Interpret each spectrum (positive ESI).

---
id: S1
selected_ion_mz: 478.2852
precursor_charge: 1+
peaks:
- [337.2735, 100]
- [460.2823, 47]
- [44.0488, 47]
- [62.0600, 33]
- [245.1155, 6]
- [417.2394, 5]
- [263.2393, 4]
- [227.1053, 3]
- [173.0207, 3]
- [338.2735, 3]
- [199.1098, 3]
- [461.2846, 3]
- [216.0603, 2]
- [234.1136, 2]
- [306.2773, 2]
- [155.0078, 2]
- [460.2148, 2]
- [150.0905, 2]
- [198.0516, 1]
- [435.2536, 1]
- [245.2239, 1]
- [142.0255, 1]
Low-mass fragments fit 62.0600 C2H8NO+, 44.0488 C2H6N+. tR 6.8 min.

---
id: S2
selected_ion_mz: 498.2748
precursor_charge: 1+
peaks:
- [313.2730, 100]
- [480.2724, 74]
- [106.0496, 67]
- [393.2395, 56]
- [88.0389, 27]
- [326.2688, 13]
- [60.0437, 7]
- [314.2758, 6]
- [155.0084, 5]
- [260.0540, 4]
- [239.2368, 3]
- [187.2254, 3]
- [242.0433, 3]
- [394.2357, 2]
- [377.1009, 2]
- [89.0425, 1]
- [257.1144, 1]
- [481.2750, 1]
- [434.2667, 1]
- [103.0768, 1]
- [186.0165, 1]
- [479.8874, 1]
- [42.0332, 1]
Low-mass fragments fit 106.0496 C3H8NO3+, 88.0389 C3H6NO2+, 60.0437 C2H6NO+. tR 6.8 min.

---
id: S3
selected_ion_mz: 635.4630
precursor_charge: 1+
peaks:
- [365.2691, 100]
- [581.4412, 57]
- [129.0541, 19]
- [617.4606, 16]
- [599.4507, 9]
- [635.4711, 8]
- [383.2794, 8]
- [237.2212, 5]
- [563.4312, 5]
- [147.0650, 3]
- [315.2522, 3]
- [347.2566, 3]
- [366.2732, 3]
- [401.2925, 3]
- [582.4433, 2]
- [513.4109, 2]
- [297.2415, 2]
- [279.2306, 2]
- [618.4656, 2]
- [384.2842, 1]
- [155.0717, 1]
Tentative formulas, best first: C36H63N2O7+ (score 0.11, explains 82%). tR 6.6 min.

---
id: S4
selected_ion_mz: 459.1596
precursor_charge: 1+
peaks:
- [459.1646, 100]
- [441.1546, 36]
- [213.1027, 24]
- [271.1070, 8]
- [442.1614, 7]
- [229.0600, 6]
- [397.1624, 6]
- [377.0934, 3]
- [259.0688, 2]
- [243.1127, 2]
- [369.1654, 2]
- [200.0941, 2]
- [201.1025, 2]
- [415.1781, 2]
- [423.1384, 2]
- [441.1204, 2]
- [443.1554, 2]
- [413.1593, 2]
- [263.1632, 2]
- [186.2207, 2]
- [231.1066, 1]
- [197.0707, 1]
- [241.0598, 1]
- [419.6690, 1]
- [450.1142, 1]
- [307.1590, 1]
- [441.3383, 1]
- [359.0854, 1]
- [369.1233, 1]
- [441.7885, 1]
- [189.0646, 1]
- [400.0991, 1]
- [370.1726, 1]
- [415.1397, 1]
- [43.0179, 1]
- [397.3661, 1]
Likely metal adduct ion. (p = 0.56). tR 6.6 min.

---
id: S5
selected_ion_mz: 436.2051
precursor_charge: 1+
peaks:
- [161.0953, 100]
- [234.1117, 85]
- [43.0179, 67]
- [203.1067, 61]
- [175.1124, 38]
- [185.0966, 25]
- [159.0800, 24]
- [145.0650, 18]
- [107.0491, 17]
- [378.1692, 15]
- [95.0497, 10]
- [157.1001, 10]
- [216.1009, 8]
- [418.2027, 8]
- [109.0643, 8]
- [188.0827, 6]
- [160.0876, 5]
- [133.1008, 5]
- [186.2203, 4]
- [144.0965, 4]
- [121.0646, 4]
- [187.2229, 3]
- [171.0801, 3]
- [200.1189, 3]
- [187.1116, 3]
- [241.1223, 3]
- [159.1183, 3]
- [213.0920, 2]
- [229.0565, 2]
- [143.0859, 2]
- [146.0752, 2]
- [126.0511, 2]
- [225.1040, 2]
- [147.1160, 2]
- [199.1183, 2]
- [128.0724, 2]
Low-mass fragments fit 95.0497 C6H7O+, 43.0179 C2H3O+. Tentative formulas, best first: C17H36NNaO8P+ (score 0.10, explains 95%). tR 5.9 min.

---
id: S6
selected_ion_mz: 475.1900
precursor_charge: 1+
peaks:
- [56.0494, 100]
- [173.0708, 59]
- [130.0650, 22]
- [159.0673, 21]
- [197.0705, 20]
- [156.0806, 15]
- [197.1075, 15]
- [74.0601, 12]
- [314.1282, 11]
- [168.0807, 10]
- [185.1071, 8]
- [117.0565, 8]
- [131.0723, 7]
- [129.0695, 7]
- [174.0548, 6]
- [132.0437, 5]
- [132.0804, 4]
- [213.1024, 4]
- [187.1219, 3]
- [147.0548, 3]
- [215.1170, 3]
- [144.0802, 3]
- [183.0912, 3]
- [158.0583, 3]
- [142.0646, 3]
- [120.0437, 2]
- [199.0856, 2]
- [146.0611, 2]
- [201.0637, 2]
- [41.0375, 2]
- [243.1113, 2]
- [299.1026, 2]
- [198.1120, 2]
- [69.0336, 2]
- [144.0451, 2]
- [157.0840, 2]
Low-mass fragments fit 156.0806 C11H10N+, 130.0650 C9H8N+, 129.0695 C10H9+, 74.0601 C3H8NO+, 56.0494 C3H6N+. Possible markers: 130.0650 (indole methylene). Tentative formulas, best first: C20H31N2O11+ (score 0.12, explains 95%). tR 6.9 min.

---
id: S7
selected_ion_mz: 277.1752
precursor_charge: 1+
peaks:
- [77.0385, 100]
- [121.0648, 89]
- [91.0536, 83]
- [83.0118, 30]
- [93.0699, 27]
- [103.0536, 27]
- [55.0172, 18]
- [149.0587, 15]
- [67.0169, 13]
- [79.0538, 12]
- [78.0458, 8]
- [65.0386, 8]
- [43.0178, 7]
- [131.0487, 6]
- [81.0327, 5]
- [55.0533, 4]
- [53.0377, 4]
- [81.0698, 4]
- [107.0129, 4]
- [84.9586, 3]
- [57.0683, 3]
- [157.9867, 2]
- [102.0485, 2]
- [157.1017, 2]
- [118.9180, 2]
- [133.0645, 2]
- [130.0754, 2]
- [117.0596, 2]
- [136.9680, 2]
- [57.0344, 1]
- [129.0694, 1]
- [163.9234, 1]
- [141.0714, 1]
Low-mass fragments fit 93.0699 C7H9+, 79.0538 C6H7+, 77.0385 C6H5+, 65.0386 C5H5+, 55.0172 C3H3O+, 43.0178 C2H3O+. Tentative formulas, best first: C12H25N2O5+ (score 0.48, explains 98%). tR 6.8 min.

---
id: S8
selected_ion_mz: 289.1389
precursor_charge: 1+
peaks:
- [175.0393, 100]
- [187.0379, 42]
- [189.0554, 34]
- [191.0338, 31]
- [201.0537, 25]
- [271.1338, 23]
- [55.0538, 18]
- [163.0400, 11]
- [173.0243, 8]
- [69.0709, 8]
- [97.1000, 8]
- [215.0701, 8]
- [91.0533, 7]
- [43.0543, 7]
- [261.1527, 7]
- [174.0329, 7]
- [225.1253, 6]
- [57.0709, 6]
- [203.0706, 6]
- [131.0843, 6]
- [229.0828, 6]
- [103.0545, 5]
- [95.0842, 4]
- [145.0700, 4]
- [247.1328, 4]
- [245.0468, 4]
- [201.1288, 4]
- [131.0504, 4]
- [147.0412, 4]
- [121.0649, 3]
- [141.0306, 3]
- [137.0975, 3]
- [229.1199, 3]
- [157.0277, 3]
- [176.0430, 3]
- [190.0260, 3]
Low-mass fragments fit 97.1000 C7H13+, 69.0709 C5H9+, 57.0709 C4H9+, 55.0538 C4H7+, 43.0543 C3H7+. tR 6.0 min.

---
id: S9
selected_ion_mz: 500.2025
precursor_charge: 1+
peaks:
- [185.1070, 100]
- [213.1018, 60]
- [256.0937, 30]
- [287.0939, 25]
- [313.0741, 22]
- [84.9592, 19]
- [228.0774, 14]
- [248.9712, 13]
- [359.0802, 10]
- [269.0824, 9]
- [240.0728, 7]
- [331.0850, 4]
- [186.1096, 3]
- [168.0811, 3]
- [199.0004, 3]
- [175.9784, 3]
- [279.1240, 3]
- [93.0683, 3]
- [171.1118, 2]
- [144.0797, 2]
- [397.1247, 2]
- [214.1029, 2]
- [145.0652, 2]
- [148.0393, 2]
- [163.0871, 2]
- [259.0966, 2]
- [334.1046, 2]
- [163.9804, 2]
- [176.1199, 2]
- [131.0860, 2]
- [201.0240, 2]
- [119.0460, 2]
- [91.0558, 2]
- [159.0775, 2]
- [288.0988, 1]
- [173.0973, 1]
Ion formula probably C28H31NNaO6+. A better scan would help confirm this. Some main peaks are unassigned, so the spectrum may be mixed. tR 6.2 min.

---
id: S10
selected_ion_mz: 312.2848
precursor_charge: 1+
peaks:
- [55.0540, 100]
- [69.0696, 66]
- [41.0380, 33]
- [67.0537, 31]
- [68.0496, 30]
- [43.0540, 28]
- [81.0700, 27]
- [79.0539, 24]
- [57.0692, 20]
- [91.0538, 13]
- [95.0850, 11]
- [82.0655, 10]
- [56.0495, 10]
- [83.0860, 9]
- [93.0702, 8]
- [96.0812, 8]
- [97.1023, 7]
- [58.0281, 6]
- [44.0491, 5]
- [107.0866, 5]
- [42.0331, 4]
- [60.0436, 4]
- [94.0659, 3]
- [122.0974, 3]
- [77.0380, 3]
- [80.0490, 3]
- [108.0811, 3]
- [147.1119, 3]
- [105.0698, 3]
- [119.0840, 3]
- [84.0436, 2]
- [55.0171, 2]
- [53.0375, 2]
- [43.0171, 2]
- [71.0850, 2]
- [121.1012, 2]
Low-mass fragments fit 96.0812 C6H10N+, 95.0850 C7H11+, 93.0702 C7H9+, 91.0538 C7H7+, 83.0860 C6H11+, 82.0655 C5H8N+, 81.0700 C6H9+, 79.0539 C6H7+, 69.0696 C5H9+, 68.0496 C4H6N+, 67.0537 C5H7+, 58.0281 C2H4NO+, 57.0692 C4H9+, 56.0495 C3H6N+, 55.0540 C4H7+, 44.0491 C2H6N+, 43.0540 C3H7+, 41.0380 C3H5+. tR 6.8 min.

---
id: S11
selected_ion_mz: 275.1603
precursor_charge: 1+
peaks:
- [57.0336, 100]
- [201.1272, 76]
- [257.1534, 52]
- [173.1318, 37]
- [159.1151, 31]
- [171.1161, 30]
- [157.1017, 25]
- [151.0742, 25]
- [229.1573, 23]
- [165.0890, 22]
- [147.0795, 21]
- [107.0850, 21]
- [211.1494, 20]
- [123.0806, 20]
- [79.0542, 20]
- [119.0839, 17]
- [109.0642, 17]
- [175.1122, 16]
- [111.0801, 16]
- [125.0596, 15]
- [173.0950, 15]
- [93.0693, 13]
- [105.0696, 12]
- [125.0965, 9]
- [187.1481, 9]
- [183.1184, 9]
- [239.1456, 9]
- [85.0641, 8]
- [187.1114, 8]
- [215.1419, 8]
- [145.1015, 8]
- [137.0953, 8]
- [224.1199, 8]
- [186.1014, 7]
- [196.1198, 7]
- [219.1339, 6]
Low-mass fragments fit 125.0965 C8H13O+, 123.0806 C8H11O+, 107.0850 C8H11+, 105.0696 C8H9+, 93.0693 C7H9+, 79.0542 C6H7+, 57.0336 C3H5O+. tR 6.4 min.

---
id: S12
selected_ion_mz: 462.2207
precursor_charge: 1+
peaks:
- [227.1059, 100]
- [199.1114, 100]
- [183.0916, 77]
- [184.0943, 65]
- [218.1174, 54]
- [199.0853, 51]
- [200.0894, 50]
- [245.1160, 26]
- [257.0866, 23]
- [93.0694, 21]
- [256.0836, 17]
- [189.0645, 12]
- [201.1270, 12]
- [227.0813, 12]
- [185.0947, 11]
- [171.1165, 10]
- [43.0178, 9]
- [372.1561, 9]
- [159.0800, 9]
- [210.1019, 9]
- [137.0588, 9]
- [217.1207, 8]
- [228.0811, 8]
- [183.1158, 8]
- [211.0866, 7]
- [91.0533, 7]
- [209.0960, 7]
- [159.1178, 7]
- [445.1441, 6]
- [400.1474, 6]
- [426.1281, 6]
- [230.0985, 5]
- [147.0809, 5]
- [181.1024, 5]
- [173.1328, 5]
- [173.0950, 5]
Low-mass fragments fit 171.1165 C13H15+, 93.0694 C7H9+, 91.0533 C7H7+, 43.0178 C2H3O+. tR 6.7 min.

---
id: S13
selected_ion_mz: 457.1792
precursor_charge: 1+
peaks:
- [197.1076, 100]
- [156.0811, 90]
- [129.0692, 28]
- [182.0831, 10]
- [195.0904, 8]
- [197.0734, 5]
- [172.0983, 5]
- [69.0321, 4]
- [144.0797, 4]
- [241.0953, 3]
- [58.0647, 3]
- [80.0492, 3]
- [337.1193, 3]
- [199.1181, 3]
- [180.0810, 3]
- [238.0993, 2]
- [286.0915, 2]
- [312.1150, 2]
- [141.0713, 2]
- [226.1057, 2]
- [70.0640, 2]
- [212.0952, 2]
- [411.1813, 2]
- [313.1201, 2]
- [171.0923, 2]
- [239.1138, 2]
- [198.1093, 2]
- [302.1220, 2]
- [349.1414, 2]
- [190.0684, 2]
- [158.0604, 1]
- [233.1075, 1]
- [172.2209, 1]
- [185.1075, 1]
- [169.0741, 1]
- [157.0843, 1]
Low-mass fragments fit 156.0811 C11H10N+, 129.0692 C10H9+. tR 6.9 min.

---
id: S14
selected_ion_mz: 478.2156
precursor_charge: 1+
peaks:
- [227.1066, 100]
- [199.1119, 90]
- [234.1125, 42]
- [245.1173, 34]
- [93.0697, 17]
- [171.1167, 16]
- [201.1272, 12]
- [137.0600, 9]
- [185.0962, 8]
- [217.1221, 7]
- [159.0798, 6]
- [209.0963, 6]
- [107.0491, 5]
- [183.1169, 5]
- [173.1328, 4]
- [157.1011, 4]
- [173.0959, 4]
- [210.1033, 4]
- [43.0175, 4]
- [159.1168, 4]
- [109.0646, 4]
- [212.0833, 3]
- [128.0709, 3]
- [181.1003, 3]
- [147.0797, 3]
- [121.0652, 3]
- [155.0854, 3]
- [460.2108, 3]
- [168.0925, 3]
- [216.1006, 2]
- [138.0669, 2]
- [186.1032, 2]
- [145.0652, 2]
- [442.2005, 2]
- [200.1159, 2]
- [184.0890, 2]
Low-mass fragments fit 171.1167 C13H15+, 93.0697 C7H9+. tR 6.1 min.

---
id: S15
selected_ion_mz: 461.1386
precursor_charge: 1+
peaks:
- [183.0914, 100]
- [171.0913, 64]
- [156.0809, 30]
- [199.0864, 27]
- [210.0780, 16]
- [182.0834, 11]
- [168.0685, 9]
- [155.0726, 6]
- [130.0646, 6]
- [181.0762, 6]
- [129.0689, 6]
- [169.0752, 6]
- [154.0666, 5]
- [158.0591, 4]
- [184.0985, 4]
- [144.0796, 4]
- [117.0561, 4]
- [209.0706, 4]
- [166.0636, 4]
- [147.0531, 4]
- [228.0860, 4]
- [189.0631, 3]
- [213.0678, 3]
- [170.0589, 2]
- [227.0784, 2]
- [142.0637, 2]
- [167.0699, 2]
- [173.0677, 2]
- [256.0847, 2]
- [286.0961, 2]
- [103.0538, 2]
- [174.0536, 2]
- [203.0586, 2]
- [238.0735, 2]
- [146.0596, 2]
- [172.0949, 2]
Low-mass fragments fit 171.0913 C11H11N2+, 156.0809 C11H10N+, 130.0646 C9H8N+. Tentative formulas, best first: C18H25N2O12+ (score 0.37, explains 94%). tR 6.7 min.

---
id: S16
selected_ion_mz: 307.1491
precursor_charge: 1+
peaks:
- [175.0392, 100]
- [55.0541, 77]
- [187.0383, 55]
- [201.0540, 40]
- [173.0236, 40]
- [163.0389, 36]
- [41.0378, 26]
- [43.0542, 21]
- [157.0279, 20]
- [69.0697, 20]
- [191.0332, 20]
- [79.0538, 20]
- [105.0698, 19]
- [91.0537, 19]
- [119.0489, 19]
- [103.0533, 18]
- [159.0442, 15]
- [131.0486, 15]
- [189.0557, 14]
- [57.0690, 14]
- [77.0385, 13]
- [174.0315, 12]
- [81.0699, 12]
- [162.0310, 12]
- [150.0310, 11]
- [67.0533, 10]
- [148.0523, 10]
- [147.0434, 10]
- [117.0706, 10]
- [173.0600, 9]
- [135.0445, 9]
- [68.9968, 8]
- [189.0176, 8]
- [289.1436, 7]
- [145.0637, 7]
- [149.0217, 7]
Low-mass fragments fit 117.0706 C9H9+, 105.0698 C8H9+, 103.0533 C8H7+, 91.0537 C7H7+, 81.0699 C6H9+, 79.0538 C6H7+, 77.0385 C6H5+, 69.0697 C5H9+, 57.0690 C4H9+, 55.0541 C4H7+, 43.0542 C3H7+, 41.0378 C3H5+. Possible markers: 91.0537 (benzyl or tropylium). tR 6.1 min.

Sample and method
Source: Penicillium atrosanguineum
Acquired on: 6545 Q-TOF LC/MS
Study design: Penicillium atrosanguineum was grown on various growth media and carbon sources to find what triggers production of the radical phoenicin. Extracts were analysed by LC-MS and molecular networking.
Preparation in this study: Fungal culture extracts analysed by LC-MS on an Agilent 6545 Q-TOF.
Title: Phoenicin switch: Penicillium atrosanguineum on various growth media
